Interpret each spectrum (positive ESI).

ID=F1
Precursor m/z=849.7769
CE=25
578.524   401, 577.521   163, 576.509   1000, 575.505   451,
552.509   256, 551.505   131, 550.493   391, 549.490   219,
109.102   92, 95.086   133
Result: Ion formula C53H102NO6+; adduct and structure open. The selected precursor is its M+1 isotope peak. Retention time: 1034 s.

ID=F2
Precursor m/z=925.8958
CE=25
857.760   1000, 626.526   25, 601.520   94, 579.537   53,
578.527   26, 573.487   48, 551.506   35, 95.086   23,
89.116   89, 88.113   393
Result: Ion formula C57H117N2O6+; adduct and structure open. This ion alone may not settle the call. Much of the strong signal is not assigned to this ion. Retention time: 1044 s.

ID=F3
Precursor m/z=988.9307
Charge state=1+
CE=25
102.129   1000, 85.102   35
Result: Tentative composition C63H122NO6+. Class: Glycerolipids. Estimated probability 0.84. Retention time: 1039 s.

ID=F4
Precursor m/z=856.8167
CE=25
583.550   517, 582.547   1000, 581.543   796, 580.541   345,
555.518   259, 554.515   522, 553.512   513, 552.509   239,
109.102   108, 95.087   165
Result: Fragments with one fitting formula: 109.102 C8H13+, 95.087 C7H11+. Retention time: 1045 s.

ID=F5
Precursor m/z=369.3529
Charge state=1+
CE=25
369.353   1000 (C27H45+ (precursor)), 243.212   74 (C18H27+), 175.149   105 (C13H19+), 161.133   212 (C12H17+),
149.133   102 (C11H17+), 147.117   154 (C11H15+), 135.117   127 (C10H15+), 109.102   89 (C8H13+),
95.086   91 (C7H11+), 81.071   80 (C6H9+)
Result: [M+H-H2O]+ of C27H46O; a weak lead is Cholesterol, CC(C)CCCC(C)C1CCC2C3CC=C4CC(O)CCC4(C)C3CCC12C or something close to it. Class: Steroids and steroid derivatives. Estimated probability 0.61. Retention time: 1038 s.
Structure candidates for C27H46O [M+H-H2O]+, most likely first: Cholesterol, CC(C)CCCC(C)C1CCC2C3CC=C4CC(O)CCC4(C)C3CCC12C (43%) | not listed (57%)

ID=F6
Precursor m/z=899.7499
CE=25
899.756   1000 (C55H104KO6+ (precursor)), 602.525   381, 601.523   325 (C39H69O4+), 600.511   326,
599.509   295, 578.524   312 (C39H71K+•), 577.522   319 (C37H69O4+), 109.102   171 (C8H13+),
95.086   368 (C7H11+), 81.071   197 (C6H9+)
Result: Ion formula C55H104KO6+; adduct and structure open. Class: Glycerolipids. This ion alone may not settle the call. Estimated probability 0.93. Retention time: 1044 s.

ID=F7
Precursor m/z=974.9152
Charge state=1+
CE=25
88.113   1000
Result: Tentative composition C62H120NO6+. Class: Glycerolipids. Estimated probability 0.80. Retention time: 1038 s.

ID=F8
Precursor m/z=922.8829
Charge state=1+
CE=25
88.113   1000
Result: Ion formula C58H116NO6+; adduct and structure open. Class: Glycerolipids. This scan alone may not settle the call. Estimated probability 0.97. Retention time: 1042 s.

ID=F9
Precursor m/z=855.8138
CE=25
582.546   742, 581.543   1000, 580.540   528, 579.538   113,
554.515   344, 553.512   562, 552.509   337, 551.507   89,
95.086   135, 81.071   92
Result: Tentative composition C52H107N2O6+. This ion alone may not settle the call. Retention time: 1045 s.

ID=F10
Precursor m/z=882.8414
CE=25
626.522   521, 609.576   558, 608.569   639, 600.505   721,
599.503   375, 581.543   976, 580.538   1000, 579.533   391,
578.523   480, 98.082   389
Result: Tentative composition C55H110NO6+. The selected precursor is its M+2 isotope peak. The spectrum may be mixed. Retention time: 1048 s.

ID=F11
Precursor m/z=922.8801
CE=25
642.556   115, 640.538   211, 624.510   118, 623.503   161,
618.555   129, 577.521   449, 102.129   1000, 95.086   120 (C7H11+),
88.113   204, 81.071   113 (C6H9+)
Result: Ion formula C58H116NO6+; adduct and structure open. Class: Glycerolipids. This scan alone may not settle the call. Estimated probability 0.95. The spectrum may be mixed. Retention time: 1036 s.

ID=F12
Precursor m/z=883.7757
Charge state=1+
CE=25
883.775   1000 (C55H104NaO6+ (precursor)), 627.535   66, 605.553   43, 601.520   35 (C37H70NaO4+),
599.503   51, 581.541   9, 579.535   32 (C35H72NaO4+), 577.521   37 (C35H70NaO4+),
220.933   13, 95.086   13 (C7H11+)
Result: Ion formula C55H104NaO6+; adduct and structure open. Class: Glycerolipids. Estimated probability 0.98. Retention time: 1039 s.

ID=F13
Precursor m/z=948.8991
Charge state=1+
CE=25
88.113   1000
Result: Tentative composition C60H118NO6+. This scan alone may not settle the call. Estimated probability 0.80. Retention time: 1040 s.

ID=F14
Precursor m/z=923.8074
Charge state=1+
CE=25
923.807   1000 (C58H108NaO6+ (precursor)), 667.568   14 (C42H76NaO4+), 653.551   13 (C41H74NaO4+), 641.551   59 (C40H74NaO4+),
625.520   30 (C39H70NaO4+), 619.569   37, 613.520   12 (C38H70NaO4+), 603.538   17,
230.940   12, 88.113   93
Result: Tentative composition C58H108NaO6+. Class: Glycerolipids. Estimated probability 0.82. Retention time: 1048 s.

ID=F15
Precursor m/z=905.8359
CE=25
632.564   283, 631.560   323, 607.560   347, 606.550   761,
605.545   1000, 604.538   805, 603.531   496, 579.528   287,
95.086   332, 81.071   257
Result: Ion formula C57H110NO6+; adduct and structure open. Class: Glycerolipids. The selected precursor is its M+1 isotope peak. Estimated probability 0.98. Retention time: 1030 s.

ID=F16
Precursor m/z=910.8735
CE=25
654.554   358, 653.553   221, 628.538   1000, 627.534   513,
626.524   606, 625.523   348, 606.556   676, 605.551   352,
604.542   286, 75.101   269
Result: Ion formula C57H114NO6+; adduct and structure open. The selected precursor is its M+2 isotope peak. The spectrum may be mixed. Retention time: 1042 s.

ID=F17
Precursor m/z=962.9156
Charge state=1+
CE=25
680.572   24, 656.570   30, 650.525   28, 649.521   23,
106.978   47, 102.129   1000, 88.113   26, 85.102   64 (C6H13+)
Result: Tentative composition C61H120NO6+. Estimated probability 0.85. Retention time: 1045 s.

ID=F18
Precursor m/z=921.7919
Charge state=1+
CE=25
921.791   1000 (C58H106NaO6+ (precursor)), 641.547   9, 639.535   70 (C40H72NaO4+), 625.520   38 (C39H70NaO4+),
617.553   41, 611.503   11, 603.538   20, 95.086   9 (C7H11+),
88.113   27, 81.071   9 (C6H9+)
Result: Tentative composition C58H106NaO6+. Retention time: 1033 s.

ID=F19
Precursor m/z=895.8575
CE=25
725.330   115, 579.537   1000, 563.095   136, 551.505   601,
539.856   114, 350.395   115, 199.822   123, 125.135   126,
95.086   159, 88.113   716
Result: Tentative composition C56H112NO6+. The selected precursor is its M+1 isotope peak. Estimated probability 0.83. Retention time: 1042 s.

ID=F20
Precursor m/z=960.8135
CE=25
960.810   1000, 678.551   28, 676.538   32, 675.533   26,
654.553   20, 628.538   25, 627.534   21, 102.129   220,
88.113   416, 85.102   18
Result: Fragments with one fitting formula: 102.129 C6H16N+, 88.113 C5H14N+. The spectrum may be mixed. Retention time: 1033 s.

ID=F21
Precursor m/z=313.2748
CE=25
313.275   1000 (C19H37O3+ (precursor)), 271.227   233, 217.196   54, 123.118   66 (C9H15+),
109.102   104 (C8H13+), 97.102   85 (C7H13+), 95.086   153 (C7H11+), 85.102   85 (C6H13+),
83.087   94 (C6H11+), 81.071   107 (C6H9+)
Result: Ion formula C19H37O3+; adduct and structure open. Possibly formed in the source. Estimated probability 0.99. Retention time: 1044 s.

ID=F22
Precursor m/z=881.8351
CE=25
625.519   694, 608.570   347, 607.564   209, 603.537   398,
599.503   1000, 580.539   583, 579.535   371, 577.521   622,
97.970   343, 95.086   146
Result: Ion formula C54H109N2O6+; adduct and structure open. This ion alone may not settle the call. The spectrum may be mixed. Retention time: 1038 s.

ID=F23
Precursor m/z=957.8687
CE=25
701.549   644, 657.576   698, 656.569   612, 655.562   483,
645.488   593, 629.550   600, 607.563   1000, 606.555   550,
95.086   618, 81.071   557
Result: Ion formula C61H114NO6+; adduct and structure open. Class: Glycerolipids. The selected precursor is its M+1 isotope peak. Estimated probability 0.94. Retention time: 1032 s.

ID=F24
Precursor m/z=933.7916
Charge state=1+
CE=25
933.791   1000 (C59H106NaO6+ (precursor)), 677.552   26 (C43H74NaO4+), 655.567   17 (C41H76NaO4+), 651.535   41,
649.520   35 (C41H70NaO4+), 629.553   20, 627.538   36, 605.557   15 (C39H73O4+),
599.503   22, 577.520   12 (C35H70NaO4+)
Result: Tentative composition C59H106NaO6+. Estimated probability 0.68. Retention time: 1032 s.

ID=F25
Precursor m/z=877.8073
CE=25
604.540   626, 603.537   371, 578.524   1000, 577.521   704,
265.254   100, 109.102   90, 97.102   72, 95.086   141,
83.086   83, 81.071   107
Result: Tentative composition C55H106NO6+. The selected precursor is its M+1 isotope peak. Retention time: 1043 s.

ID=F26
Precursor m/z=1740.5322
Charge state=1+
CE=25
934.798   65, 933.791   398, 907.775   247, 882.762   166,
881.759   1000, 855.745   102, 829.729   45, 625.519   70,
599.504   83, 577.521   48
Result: Ion formula C110H204NaO12+; adduct and structure open. This ion alone may not settle the call. Much of the strong signal is not assigned to this ion. Retention time: 1031 s.

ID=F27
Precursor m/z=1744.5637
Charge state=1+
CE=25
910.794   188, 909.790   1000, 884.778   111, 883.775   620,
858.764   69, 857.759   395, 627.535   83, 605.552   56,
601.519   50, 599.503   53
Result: Tentative composition C110H208NaO12+. This ion alone may not settle the call. Much of the strong signal is not assigned to this ion. Retention time: 1040 s.

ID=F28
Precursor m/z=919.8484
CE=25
632.568   401 (C40H74NO4+), 620.572   1000, 619.570   581 (C40H75O4+), 604.543   305,
592.542   390, 591.532   244, 579.537   675, 551.508   424 (C35H67O4+),
95.086   280 (C7H11+), 81.071   258 (C6H9+)
Result: Ion formula C57H111N2O6+; adduct and structure open. This ion alone may not settle the call. Estimated probability 0.92. Retention time: 1043 s.

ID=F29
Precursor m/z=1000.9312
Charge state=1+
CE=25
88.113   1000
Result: Tentative composition C64H122NO6+. This scan alone may not settle the call. Estimated probability 0.82. Retention time: 1039 s.

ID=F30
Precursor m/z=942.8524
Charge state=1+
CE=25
645.585   870 (C42H77O4+), 643.568   1000, 629.554   377 (C41H73O4+), 617.553   225 (C40H73O4+),
615.538   324 (C40H71O4+), 601.522   486 (C39H69O4+), 109.102   200 (C8H13+), 95.086   301 (C7H11+),
83.086   163 (C6H11+), 81.071   257 (C6H9+)
Result: Ion formula C60H112NO6+; adduct and structure open. Class: Glycerolipids. Estimated probability 1.00. Retention time: 1035 s.

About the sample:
Organism: Mus musculus
MS platform: Thermo Q Exactive Plus Orbitrap
Run details: time: 16 weeks; method: positive mode, reversed phase C18; material: liver; genotype: LBP overexpression knock-in (LBP KI/KI); treatment: high-fat diet; chromatography: Reversed phase; ACQUITY UPLC CSH C18 (100 x 2.1mm,1.7um)
Data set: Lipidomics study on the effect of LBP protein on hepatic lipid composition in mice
